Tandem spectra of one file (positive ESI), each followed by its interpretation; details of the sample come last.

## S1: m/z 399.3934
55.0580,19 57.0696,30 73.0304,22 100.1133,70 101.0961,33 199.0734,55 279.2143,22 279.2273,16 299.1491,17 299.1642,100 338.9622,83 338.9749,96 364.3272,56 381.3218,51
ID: By mass alone: 57.0696 C4H9+. Eluted at 140 s.

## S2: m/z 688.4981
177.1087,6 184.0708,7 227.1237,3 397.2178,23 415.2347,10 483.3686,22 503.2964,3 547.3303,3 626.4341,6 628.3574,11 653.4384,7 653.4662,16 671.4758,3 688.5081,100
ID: Precursor loses NH3 to 671.4758, H2O + NH3 to 653.4662. Eluted at 146 s.

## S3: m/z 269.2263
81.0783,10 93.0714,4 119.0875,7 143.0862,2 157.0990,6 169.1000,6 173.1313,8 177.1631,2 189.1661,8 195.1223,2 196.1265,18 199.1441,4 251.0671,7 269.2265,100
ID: Ion formula probably C20H29+. This scan alone may not settle the call. Eluted at 152 s.

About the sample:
Organism: Homo sapiens
Method: QTOF positive mode
Treatment: before acute exercise
Material: subcutaneous adipose tissue
Data set: Metabolomics Workbench ST000777 - GNPS - Metabolic Adaptations to Chronic and Acute Exercise in Overweight Adults (ATX-Study) preliminary data
MassIVE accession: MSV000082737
